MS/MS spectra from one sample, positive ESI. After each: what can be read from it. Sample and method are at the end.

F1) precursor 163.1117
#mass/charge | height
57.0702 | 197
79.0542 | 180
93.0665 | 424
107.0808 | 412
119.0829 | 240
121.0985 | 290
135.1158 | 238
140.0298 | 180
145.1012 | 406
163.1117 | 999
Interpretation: Composition C11H15O+; not identified further. A better scan would help confirm this. tR 11.6 min.

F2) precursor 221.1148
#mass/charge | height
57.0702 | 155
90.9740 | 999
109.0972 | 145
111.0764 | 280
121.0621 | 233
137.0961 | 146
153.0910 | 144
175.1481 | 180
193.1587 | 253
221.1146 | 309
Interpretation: Composition C11H18NaO3+; not identified further. This ion alone may not settle the call. tR 11.6 min.

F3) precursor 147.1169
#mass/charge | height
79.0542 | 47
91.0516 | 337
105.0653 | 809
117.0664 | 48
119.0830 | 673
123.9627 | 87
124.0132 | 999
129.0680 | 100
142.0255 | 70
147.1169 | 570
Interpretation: Ion formula probably C11H15+. A better scan would help confirm this. Much of the strong signal is not assigned to this ion. tR 11.3 min.

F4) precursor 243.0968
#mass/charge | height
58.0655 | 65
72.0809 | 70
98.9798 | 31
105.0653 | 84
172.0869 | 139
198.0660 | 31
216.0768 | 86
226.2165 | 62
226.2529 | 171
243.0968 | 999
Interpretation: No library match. Formula: undetermined. Small ions: 105.0653 C3H9N2O2+. tR 11.4 min.

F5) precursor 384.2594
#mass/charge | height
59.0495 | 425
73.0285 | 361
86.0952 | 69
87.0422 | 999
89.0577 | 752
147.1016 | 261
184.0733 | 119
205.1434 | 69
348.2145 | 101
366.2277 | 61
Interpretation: Ion formula probably C17H38NO8+. This spectrum alone may not be enough to confirm it. Much of the strong signal is not assigned to this ion. tR 11.4 min.

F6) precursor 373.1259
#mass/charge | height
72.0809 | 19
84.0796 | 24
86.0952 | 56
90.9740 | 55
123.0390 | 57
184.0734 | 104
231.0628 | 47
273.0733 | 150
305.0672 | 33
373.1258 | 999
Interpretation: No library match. Formula: undetermined. tR 11.5 min.

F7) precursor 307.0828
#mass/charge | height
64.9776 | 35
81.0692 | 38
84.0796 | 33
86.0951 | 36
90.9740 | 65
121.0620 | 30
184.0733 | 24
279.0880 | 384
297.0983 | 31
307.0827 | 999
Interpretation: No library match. Formula: undetermined. Small ions: 81.0692 C6H9+. tR 11.2 min.

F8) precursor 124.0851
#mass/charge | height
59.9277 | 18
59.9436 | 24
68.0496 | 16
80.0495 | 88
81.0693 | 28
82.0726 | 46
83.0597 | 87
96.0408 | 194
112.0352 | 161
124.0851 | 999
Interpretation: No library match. Formula: undetermined. Small ions: 83.0597 C4H7N2+, 81.0693 C6H9+. tR 11.5 min.

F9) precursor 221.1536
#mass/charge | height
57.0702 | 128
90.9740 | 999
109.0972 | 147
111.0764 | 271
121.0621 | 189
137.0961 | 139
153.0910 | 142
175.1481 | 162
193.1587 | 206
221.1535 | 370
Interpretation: Ion formula probably C14H21O2+. This spectrum alone may not be enough to confirm it. Much of the strong signal is not assigned to this ion. tR 11.5 min.

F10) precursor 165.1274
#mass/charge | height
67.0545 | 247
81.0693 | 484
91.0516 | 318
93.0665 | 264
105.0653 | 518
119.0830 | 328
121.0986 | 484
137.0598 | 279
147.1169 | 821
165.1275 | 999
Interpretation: Composition C11H17O+; not identified further. This ion alone may not settle the call. Much of the strong signal is not assigned to this ion. tR 11.5 min.

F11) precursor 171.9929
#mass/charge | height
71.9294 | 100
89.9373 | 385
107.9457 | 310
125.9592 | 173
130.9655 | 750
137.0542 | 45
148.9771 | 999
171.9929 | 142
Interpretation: Reads as inorganic or metal-containing ion. tR 11.4 min.

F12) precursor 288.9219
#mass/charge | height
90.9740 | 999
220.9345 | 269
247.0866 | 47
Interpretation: Reads as inorganic or metal-containing ion. tR 11.4 min.

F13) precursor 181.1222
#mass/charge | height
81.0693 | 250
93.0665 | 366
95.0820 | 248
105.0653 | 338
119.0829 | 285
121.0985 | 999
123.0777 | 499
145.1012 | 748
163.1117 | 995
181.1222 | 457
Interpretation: Composition C11H17O2+; not identified further. This ion alone may not settle the call. Much of the strong signal is not assigned to this ion. tR 11.3 min.

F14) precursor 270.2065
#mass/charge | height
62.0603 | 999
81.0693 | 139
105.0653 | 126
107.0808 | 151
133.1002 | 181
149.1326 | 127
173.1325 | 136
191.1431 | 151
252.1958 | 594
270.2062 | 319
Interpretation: Ion formula probably C15H28NO3+. This spectrum alone may not be enough to confirm it. tR 11.5 min.

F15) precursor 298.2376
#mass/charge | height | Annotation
62.0603 | 999 | C2H8NO+
67.0544 | 87 | C5H7+
81.0693 | 161 | C6H9+
93.0665 | 81 | 
95.0820 | 148 | 
109.0972 | 82 | 
121.0985 | 80 | 
201.1637 | 76 | 
280.2271 | 581 | 
298.2376 | 323 | C17H32NO3+ (precursor)
Interpretation: Composition C17H32NO3+; not identified further. A better scan would help confirm this. tR 11.0 min.

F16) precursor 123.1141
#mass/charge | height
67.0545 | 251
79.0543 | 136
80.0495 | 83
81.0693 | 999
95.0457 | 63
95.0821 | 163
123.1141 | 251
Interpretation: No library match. Formula: undetermined. Mass differences fit C2H4 to 95.0821. tR 11.3 min.

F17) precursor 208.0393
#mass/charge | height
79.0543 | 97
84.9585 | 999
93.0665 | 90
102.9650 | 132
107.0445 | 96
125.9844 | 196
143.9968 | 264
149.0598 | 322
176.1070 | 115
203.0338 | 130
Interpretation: Reads as inorganic or metal-containing ion. tR 11.4 min.

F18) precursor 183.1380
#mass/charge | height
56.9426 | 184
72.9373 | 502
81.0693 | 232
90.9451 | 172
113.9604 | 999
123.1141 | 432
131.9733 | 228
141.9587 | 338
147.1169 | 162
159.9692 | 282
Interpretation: Composition C11H19O2+; not identified further. A better scan would help confirm this. Much of the strong signal is not assigned to this ion. tR 11.5 min.

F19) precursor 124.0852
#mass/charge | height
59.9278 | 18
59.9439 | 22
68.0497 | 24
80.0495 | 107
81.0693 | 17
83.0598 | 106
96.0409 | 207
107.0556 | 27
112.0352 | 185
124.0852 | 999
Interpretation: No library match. Formula: undetermined. Small ions: 83.0598 C4H7N2+, 81.0693 C6H9+. tR 11.1 min.

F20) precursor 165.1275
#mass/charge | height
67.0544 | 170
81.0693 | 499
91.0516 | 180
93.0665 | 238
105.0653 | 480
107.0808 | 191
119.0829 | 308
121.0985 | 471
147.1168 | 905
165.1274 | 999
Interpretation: Composition C11H17O+; not identified further. May be an in-source fragment. tR 11.1 min.

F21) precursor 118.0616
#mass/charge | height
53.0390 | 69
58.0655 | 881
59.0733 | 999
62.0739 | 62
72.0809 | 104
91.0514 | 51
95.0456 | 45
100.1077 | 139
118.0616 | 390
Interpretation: Ion formula probably C3H8N3O2+. This spectrum alone may not be enough to confirm it. tR 10.9 min.

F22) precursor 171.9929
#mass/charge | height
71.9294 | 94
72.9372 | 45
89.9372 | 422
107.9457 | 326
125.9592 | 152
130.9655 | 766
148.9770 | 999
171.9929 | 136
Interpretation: Reads as inorganic or metal-containing ion. tR 11.0 min.

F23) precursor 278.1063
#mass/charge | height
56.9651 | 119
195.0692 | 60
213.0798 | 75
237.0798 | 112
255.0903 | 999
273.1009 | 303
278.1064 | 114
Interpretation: Probably not a sample metabolite as such: calcium adduct ion, CaC14H19N2Na+. tR 11.3 min.

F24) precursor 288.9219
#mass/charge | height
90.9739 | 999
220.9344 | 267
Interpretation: Reads as inorganic or metal-containing ion. tR 10.9 min.

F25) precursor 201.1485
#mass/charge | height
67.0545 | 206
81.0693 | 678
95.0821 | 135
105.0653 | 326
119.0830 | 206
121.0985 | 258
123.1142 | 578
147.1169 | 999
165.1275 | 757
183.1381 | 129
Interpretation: Composition C11H21O3+; not identified further. This ion alone may not settle the call. tR 11.2 min.

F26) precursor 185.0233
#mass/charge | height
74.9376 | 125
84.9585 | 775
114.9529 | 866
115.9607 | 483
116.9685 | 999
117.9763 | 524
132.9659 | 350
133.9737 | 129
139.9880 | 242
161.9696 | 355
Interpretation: Reads as inorganic or metal-containing ion. tR 11.1 min.

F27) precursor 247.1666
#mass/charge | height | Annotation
57.0702 | 80 | C4H9+
70.0653 | 120 | C4H8N+
71.0686 | 45 | 
88.0738 | 202 | 
89.0771 | 81 | 
102.0861 | 45 | 
106.0816 | 105 | 
107.0848 | 45 | 
124.0852 | 999 | C6H10N3+
229.2355 | 93 | 
Interpretation: Ion formula probably C12H19N6+. This spectrum alone may not be enough to confirm it. tR 11.5 min.

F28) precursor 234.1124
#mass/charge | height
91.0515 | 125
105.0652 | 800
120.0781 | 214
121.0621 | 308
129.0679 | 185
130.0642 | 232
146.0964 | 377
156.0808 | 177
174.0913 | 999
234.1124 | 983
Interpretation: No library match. Formula: undetermined. Small ions: 130.0642 C9H8N+. tR 10.9 min.

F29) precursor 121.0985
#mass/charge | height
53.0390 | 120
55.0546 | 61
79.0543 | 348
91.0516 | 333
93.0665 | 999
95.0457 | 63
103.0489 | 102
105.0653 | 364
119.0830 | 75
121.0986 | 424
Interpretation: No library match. Formula: undetermined. Mass differences fit C2H4 to 93.0665. Small ions: 105.0653 C3H9N2O2+. tR 11.3 min.

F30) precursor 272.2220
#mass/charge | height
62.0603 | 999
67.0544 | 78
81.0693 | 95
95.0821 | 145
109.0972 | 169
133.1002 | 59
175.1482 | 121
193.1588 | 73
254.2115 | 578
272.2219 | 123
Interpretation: Ion formula probably C15H30NO3+. This ion alone may not settle the call. tR 11.4 min.

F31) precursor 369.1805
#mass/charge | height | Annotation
72.0809 | 57 | C4H10N+
86.0952 | 111 | C5H12N+
103.0489 | 49 | C3H7N2O2+
105.0289 | 48 | C2H5N2O3+
120.0782 | 999 | 
121.0258 | 59 | 
121.0622 | 114 | 
180.1019 | 389 | 
184.0733 | 145 | 
369.1801 | 411 | C21H25N2O4+ (precursor)
Interpretation: C21H25N2O4+; most likely C21H24N2O4 as [M+H]+. No structure assigned. tR 11.1 min.

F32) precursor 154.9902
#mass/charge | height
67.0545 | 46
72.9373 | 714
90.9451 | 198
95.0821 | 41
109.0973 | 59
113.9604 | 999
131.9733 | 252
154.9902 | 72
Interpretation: Reads as inorganic or metal-containing ion. tR 11.4 min.

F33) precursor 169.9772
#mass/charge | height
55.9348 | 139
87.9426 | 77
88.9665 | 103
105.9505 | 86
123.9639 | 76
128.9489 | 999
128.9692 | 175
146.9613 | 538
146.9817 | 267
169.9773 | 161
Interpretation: Reads as inorganic or metal-containing ion. tR 11.0 min.

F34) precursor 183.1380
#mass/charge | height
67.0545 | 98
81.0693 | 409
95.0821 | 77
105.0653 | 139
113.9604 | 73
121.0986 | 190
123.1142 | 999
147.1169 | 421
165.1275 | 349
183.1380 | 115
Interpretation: Composition C11H19O2+; not identified further. A better scan would help confirm this. Much of the strong signal is not assigned to this ion. tR 11.1 min.

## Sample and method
Organism: Caenorhabditis elegans
Instrument: Q Exactive HF
Preparation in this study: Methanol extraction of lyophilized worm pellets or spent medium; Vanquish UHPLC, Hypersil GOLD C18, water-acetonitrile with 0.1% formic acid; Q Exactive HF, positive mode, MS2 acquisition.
Sample metadata: method: positive ion mode; genotype: cest-33 mutant; material: worm body (endo-metabolome)
Title: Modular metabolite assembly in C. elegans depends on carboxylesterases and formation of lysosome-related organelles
